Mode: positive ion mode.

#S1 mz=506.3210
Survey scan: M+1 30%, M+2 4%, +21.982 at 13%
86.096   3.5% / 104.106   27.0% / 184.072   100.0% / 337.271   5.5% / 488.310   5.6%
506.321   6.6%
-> A weak lead: LPC 17:2, C25H48NO7P, [M+H]+. This scan alone may not settle the call. Confidence 0.90. RT = 2.0 min CE 27.
Annotated peaks: 104.106: C5H14NO+; 184.072: C5H15NO4P+; 337.271: C21H37O3+; 488.310: C25H47NO6P+ (loss of H2O); 506.321: C25H49NO7P+ precursor

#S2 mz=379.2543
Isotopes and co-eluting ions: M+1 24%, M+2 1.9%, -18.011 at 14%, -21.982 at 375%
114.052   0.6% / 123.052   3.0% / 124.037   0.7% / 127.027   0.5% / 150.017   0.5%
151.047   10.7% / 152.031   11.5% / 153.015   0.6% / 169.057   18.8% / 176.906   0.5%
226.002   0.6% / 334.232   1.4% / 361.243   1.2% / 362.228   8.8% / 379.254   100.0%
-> [M+Na]+ of C19H36N2O4; a weak lead is Gln-C14:0, CCCCCCCCCCCCCC(=O)NC(CCC(N)=O)C(=O)O or something close to it. Confidence 0.56. RT = 2.0 min CE 27.
Structure candidates for C19H36N2O4 [M+Na]+, most likely first: Gln-C14:0, CCCCCCCCCCCCCC(=O)NC(CCC(N)=O)C(=O)O (0.18); not listed (0.82)
Annotated peaks: 123.052: C4H8N2NaO+; 151.047: C5H8N2NaO2+; 152.031: C5H7NNaO3+; 169.057: C5H10N2NaO3+; 334.232: C18H33NNaO3+ (loss of CH3NO); 361.243: C19H34N2NaO3+ (loss of H2O); 362.228: C19H33NNaO4+ (loss of NH3); 379.254: C19H36N2NaO4+ precursor

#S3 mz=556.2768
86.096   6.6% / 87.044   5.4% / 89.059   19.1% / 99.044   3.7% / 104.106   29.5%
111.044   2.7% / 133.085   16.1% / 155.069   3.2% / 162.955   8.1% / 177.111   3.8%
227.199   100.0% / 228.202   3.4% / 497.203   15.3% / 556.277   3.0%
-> A weak lead: LPC 18:3, C26H48NO7P, [M+K]+. This scan alone may not settle the call. Confidence 0.68. The spectrum may be mixed. RT = 2.0 min CE 27.
Annotated peaks: 86.096: C5H12N+; 87.044: C4H7O2+; 104.106: C5H14NO+; 162.955: C2H5KO4P+; 227.199: C14H27O2+; 497.203: C23H39KO7P+ (loss of C3H9N); 556.277: C26H48KNO7P+ precursor

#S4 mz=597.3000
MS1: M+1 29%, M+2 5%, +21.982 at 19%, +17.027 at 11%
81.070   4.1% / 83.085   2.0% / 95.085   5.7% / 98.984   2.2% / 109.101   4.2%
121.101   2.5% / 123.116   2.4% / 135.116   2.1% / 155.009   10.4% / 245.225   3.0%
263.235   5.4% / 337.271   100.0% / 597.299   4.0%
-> Likely the lipid LPI 18:2 (C27H49O12P, [M+H]+). Confidence 0.73. RT = 2.0 min CE 27.
Annotated peaks: 81.070: C6H9+; 95.085: C7H11+; 109.101: C8H13+; 155.009: C3H8O5P+; 263.235: C18H31O+; 337.271: C21H37O3+; 597.299: C27H50O12P+ precursor

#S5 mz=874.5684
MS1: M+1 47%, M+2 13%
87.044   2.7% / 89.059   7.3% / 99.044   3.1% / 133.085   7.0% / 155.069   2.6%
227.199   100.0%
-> Ion formula probably C42H84NO17+. Confidence 0.66. RT = 2.0 min CE 27.
Annotated peaks: 89.059: C4H9O2+; 133.085: C6H13O3+; 227.199: C14H27O2+

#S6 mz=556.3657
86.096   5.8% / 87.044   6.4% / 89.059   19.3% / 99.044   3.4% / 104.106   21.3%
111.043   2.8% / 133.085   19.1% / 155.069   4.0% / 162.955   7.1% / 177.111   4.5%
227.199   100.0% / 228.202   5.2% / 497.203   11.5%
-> Likely multiply charged ion. Another ion of the same compound would help confirm this. Confidence 0.90. The spectrum may be mixed. RT = 2.0 min CE 27.

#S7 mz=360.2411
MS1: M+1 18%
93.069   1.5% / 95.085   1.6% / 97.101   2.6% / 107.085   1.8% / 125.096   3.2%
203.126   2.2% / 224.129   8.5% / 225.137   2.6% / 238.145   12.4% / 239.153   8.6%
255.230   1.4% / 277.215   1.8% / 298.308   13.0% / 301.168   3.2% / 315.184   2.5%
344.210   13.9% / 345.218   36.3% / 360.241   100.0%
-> [M+H]+ of C24H29N3; best candidate, uncertain: 4-{bis[4-(dimethylamino)phenyl]methyl}-N-methylaniline, CNc1ccc(C(c2ccc(N(C)C)cc2)c2ccc(N(C)C)cc2)cc1. This scan alone may not settle the call. Confidence 0.68. RT = 2.0 min CE 27.
Structure candidates for C24H29N3 [M+H]+, most likely first: 4-{bis[4-(dimethylamino)phenyl]methyl}-N-methylaniline, CNc1ccc(C(c2ccc(N(C)C)cc2)c2ccc(N(C)C)cc2)cc1 (0.68); not listed (0.32)
Annotated peaks: 93.069: C7H9+; 95.085: C7H11+; 97.101: C7H13+; 107.085: C8H11+; 225.137: C15H17N2+; 239.153: C16H19N2+; 301.168: C21H21N2+ (loss of C3H9N); 315.184: C22H23N2+ (loss of C2H7N); 344.210: C23H26N3+ (loss of CH4); 360.241: C24H30N3+ precursor

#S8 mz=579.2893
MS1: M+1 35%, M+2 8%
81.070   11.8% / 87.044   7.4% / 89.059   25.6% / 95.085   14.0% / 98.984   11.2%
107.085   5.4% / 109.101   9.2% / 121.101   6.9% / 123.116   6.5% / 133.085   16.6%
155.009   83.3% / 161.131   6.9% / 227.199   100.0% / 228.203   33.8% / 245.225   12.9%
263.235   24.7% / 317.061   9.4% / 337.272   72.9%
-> Ion formula probably C27H48O11P+. This scan alone may not settle the call. Confidence 0.79. RT = 2.0 min CE 27.
Annotated peaks: 81.070: C6H9+; 87.044: C4H7O2+; 89.059: C4H9O2+; 95.085: C7H11+; 98.984: H4O4P+; 107.085: C8H11+; 109.101: C8H13+; 121.101: C9H13+; 123.116: C9H15+; 133.085: C6H13O3+; 155.009: C3H8O5P+; 161.131: C12H17+; 227.199: C14H27O2+; 245.225: C18H29+; 263.235: C18H31O+; 337.272: C21H37O3+

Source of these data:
Source: Helicoverpa armigera
Mass spectrometer: Thermo Fusion Tribrid Orbitrap
Study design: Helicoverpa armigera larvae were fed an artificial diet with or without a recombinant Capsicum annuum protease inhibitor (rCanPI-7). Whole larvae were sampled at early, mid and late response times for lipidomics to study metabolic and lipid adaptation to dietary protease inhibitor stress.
Time: mid response (12-24 h)
Method: positive mode
Medium: artificial diet
Treatment: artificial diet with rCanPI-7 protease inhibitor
Material: whole larvae
Project: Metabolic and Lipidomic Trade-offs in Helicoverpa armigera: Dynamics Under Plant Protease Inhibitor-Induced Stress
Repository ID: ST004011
